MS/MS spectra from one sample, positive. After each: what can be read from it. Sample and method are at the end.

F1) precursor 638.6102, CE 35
638.6101 100 C40H80NO4+ precursor
283.2636 90 C18H35O2+
311.2951 89 C20H39O2+
89.0597 42
133.0860 28
177.1123 10
87.0441 8 C4H7O2+
299.0626 5
221.1387 5
131.0704 5 C6H11O3+
85.1012 5 C6H13+
117.0910 5 C6H13O2+
541.9594 4
83.0855 4
Call: Composition C40H80NO4+; not identified further. A better scan would help confirm this. The spectrum may be mixed. RT 466 s.

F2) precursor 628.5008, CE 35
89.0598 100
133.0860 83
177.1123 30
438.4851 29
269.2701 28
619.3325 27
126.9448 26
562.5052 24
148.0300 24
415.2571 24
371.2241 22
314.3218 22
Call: Ion formula probably C32H70NO10+. A better scan would help confirm this. RT 467 s.

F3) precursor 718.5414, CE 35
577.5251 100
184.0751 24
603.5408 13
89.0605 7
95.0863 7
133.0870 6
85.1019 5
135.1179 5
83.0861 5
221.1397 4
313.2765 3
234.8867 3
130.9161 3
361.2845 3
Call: Composition C39H77NO8P+; not identified further. A better scan would help confirm this. RT 468 s.

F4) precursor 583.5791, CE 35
264.2691 100 C18H34N+
520.5102 62 C34H66NO2+ loss of C2H9NO
208.2063 20 C14H26N+
282.2798 16 C18H36NO+
502.4994 11 C34H64NO+ loss of C2H11NO2
89.0598 10
252.2690 10 C17H34N+
236.2375 5 C16H30N+
133.0861 5
565.5390 5
283.2829 5
226.2171 3
82.0652 3
177.1122 3
Call: A weak lead: Cer 36:1;O2, C36H71NO3, [M+NH4]+. The spectrum may be mixed. RT 468 s.

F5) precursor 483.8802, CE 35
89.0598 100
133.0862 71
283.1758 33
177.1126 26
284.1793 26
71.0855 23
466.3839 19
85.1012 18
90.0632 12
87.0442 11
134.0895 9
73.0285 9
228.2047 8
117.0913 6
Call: Fragments with one fitting formula: 117.0913 C6H13O2+, 89.0598 C4H9O2+, 87.0442 C4H7O2+, 85.1012 C6H13+, 73.0285 C3H5O2+, 71.0855 C5H11+. Commonly read as 89.0598 (polyethylene glycol unit), though other structures fit. No confident formula. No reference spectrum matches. The spectrum may be mixed. RT 469 s.

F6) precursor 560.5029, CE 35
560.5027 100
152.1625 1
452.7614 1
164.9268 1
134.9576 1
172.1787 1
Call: Composition C34H67NNaO3+; not identified further. This ion alone may not settle the call. RT 469 s.

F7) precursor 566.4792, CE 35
195.1020 100 C11H15O3+
196.1056 40
466.3993 39
89.0598 33
160.0760 27 C10H10NO+
149.0966 17 C10H13O+
167.1066 16 C10H15O2+
121.1015 13 C9H13+
133.0861 11
397.7230 11
408.4103 11
147.0285 10 C5H7O5+
78.1066 10
107.0857 9 C8H11+
Call: Ion formula probably C34H64NO5+. A better scan would help confirm this. RT 469 s.

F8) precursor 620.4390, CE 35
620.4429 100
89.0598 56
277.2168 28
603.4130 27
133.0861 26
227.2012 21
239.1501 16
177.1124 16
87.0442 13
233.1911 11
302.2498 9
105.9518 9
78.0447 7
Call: Precursor loses NH3 to 603.4130. Fragments with one fitting formula: 89.0598 C4H9O2+, 87.0442 C4H7O2+. Commonly read as 89.0598 (polyethylene glycol unit), though other structures fit. No confident formula. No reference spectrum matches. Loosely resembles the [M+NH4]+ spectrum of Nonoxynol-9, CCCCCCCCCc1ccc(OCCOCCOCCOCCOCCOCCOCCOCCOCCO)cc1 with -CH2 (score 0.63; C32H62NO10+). RT 469 s.

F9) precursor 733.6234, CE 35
184.0737 100 C5H15NO4P+
89.0597 68
133.0861 58
177.1124 31
87.0441 15 C4H7O2+
117.0910 11 C6H13O2+
221.1389 11
313.3108 11 C20H41O2+
85.1011 9 C6H13+
199.1258 8
175.0969 6
86.0965 6 C5H12N+
97.1013 6 C7H13+
124.9998 6 C2H6O4P+
Call: Likely formula C41H85N2O6P ([M+H]+, ion C41H86N2O6P+). A better scan would help confirm this. The spectrum may be mixed. RT 470 s.

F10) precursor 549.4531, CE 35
89.0598 100
133.0861 66
177.1125 31
87.0441 20 C4H7O2+
73.0284 16 C3H5O2+
85.1013 12 C6H13+
221.1392 10
117.0911 9 C6H13O2+
73.0648 7 C4H9O+
199.1253 5
102.0680 5
283.1753 4
80.0546 4
175.0971 4 C8H15O4+
Call: Ion formula probably C34H61O5+. This ion alone may not settle the call. RT 471 s.

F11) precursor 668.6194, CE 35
89.0598 100
133.0860 69
668.6193 66 C41H82NO5+ precursor
87.0441 25 C4H7O2+
311.2950 24 C20H39O2+
177.1125 23
283.2637 23 C18H35O2+
85.1012 20 C6H13+
117.0912 12 C6H13O2+
199.1252 10
90.0633 9
283.1751 8
134.0899 8
80.0544 7
Call: Ion formula probably C41H82NO5+. The spectrum may be mixed. RT 471 s.

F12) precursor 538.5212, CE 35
208.2065 100 C14H26N+
264.2693 82 C18H34N+
520.5109 37 C34H66NO2+ loss of H2O
282.2800 22 C18H36NO+
226.2171 14 C14H28NO+
89.0598 13
196.2065 11 C13H26N+
283.2636 8 C18H35O2+
82.0652 8 C5H8N+
252.2692 8 C17H34N+
133.0866 7
283.2830 6
502.5026 6
71.0856 5 C5H11+
Call: A weak lead: Cer 34:1;O2, C34H67NO3, [M+H]+. The spectrum may be mixed. RT 473 s.

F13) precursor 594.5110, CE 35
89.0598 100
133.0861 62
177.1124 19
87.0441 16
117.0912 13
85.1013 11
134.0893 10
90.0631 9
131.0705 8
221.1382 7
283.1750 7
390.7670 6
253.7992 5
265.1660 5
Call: Fragments with one fitting formula: 131.0705 C6H11O3+, 117.0912 C6H13O2+, 89.0598 C4H9O2+, 87.0441 C4H7O2+, 85.1013 C6H13+. Commonly read as 89.0598 (polyethylene glycol unit), though other structures fit. No confident formula. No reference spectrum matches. The spectrum may be mixed. RT 473 s.

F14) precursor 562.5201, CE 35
206.1907 100 C14H24N+
544.5099 64 C36H66NO2+ loss of H2O
234.2224 40 C16H28N+
89.0598 25
195.1234 22
252.2695 13 C17H34N+
133.0862 13
298.2746 11 C18H36NO2+
108.0809 11 C7H10N+
456.0036 7
92.9805 7
104.9539 7
263.9537 7
440.8473 7
Call: A weak lead: Cer 36:3;O2, C36H67NO3, [M+H]+. The spectrum may be mixed. RT 474 s.

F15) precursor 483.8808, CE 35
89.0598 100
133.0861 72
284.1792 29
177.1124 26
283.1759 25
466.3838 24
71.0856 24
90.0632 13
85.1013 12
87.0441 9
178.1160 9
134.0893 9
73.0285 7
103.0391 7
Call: Fragments with one fitting formula: 103.0391 C4H7O3+, 89.0598 C4H9O2+, 87.0441 C4H7O2+, 85.1013 C6H13+, 73.0285 C3H5O2+, 71.0856 C5H11+. Commonly read as 89.0598 (polyethylene glycol unit), though other structures fit. No confident formula. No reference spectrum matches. The spectrum may be mixed. RT 474 s.

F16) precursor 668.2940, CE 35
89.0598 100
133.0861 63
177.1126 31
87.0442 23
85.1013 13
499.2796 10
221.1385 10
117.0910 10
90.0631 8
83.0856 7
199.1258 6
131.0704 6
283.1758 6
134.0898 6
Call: Fragments with one fitting formula: 131.0704 C6H11O3+, 117.0910 C6H13O2+, 89.0598 C4H9O2+, 87.0442 C4H7O2+, 85.1013 C6H13+, 83.0856 C6H11+. Commonly read as 89.0598 (polyethylene glycol unit), though other structures fit. Candidate ion formulas, none certain: C32H46NO14+, score 0.47. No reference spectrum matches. The spectrum may be mixed. RT 476 s.

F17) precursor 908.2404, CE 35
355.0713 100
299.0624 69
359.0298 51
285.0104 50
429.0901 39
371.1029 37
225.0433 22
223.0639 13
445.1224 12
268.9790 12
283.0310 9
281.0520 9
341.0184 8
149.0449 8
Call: Likely siloxane background ion. RT 478 s.

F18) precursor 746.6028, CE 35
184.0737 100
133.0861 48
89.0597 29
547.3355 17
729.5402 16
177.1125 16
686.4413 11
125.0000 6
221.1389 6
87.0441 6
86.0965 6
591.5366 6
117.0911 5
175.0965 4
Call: Fragments with one fitting formula: 89.0597 C4H9O2+, 87.0441 C4H7O2+, 86.0965 C5H12N+. Commonly read as 89.0597 (polyethylene glycol unit), though other structures fit. No confident formula. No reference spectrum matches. The spectrum may be mixed. RT 478 s.

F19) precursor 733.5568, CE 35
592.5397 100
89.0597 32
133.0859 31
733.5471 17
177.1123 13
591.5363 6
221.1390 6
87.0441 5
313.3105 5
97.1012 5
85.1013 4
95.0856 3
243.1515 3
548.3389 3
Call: Fragments with one fitting formula: 97.1012 C7H13+, 89.0597 C4H9O2+, 87.0441 C4H7O2+. Commonly read as 89.0597 (polyethylene glycol unit), though other structures fit. No confident formula. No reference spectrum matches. The spectrum may be mixed. RT 478 s.

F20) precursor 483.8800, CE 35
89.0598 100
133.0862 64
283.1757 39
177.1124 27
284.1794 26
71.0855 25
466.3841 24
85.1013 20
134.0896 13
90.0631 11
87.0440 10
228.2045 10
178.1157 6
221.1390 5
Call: Fragments with one fitting formula: 89.0598 C4H9O2+, 87.0440 C4H7O2+, 85.1013 C6H13+, 71.0855 C5H11+. Commonly read as 89.0598 (polyethylene glycol unit), though other structures fit. No confident formula. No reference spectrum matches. RT 479 s.

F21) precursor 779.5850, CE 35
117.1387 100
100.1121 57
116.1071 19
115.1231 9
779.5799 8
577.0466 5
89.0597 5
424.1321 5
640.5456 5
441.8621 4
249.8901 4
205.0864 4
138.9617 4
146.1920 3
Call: Fragments with one fitting formula: 117.1387 C6H17N2+, 116.1071 C6H14NO+, 115.1231 C6H15N2+, 100.1121 C6H14N+. No confident formula. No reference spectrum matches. RT 479 s.

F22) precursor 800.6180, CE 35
184.0738 100 C5H15NO4P+
185.0773 24
186.0782 10
125.0000 8 C2H6O4P+
139.1232 3
87.0998 2
Call: Ion formula probably C45H87NO8P+. Class: Glycerophospholipids. RT 479 s.

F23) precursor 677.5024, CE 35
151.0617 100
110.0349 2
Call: Fragments with one fitting formula: 151.0617 C6H7N4O+. Candidate ion formulas, none certain: C41H65N4O4+, score 0.11. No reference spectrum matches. RT 480 s.

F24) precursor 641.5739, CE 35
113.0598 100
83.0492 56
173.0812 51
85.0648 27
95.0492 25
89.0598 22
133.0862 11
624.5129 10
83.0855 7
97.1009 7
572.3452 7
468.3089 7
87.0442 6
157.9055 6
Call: Fragments with one fitting formula: 173.0812 C8H13O4+, 113.0598 C6H9O2+, 97.1009 C7H13+, 95.0492 C6H7O+, 89.0598 C4H9O2+, 87.0442 C4H7O2+, 85.0648 C5H9O+, 83.0855 C6H11+, 83.0492 C5H7O+. Commonly read as 89.0598 (polyethylene glycol unit), though other structures fit. No confident formula. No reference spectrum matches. RT 480 s.

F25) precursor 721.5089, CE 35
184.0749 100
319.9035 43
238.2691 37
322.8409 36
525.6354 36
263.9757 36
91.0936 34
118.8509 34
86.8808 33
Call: Ion formula probably C44H70N2O4P+. This ion alone may not settle the call. RT 481 s.

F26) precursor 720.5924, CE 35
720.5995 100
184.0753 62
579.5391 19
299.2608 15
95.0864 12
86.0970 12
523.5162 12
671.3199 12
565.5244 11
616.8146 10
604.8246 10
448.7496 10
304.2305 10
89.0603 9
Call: Fragments with one fitting formula: 89.0603 C4H9O2+, 86.0970 C5H12N+. Commonly read as 89.0603 (polyethylene glycol unit), though other structures fit. No confident formula. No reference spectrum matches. RT 481 s.

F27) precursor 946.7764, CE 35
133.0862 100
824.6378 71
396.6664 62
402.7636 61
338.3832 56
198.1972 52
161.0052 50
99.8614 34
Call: Ion formula probably C57H104NO9+. A better scan would help confirm this. Some main peaks are unassigned, so the spectrum may be mixed. RT 482 s.

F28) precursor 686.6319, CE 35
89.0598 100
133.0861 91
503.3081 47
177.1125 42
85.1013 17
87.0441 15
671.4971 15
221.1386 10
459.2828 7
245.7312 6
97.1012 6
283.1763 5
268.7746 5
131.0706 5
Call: Fragments with one fitting formula: 97.1012 C7H13+, 89.0598 C4H9O2+, 87.0441 C4H7O2+, 85.1013 C6H13+. Commonly read as 89.0598 (polyethylene glycol unit), though other structures fit. No confident formula. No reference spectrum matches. RT 482 s.

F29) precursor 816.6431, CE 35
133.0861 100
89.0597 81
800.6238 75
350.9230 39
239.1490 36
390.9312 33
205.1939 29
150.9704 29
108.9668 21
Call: Ion formula probably C42H90NO13+. RT 483 s.

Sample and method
Organism: Homo sapiens
Instrument: Obitrap ID-X Tribrid
Study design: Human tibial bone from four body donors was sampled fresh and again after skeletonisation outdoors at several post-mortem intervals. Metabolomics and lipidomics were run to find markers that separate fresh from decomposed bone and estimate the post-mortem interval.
Run details: method: reversed-phase C18, positive ESI, lipidomics; time: 219 days post-mortem; material: tibial bone; clinical group: deceased body donor; decomposition stage: Skeletonised
Dataset: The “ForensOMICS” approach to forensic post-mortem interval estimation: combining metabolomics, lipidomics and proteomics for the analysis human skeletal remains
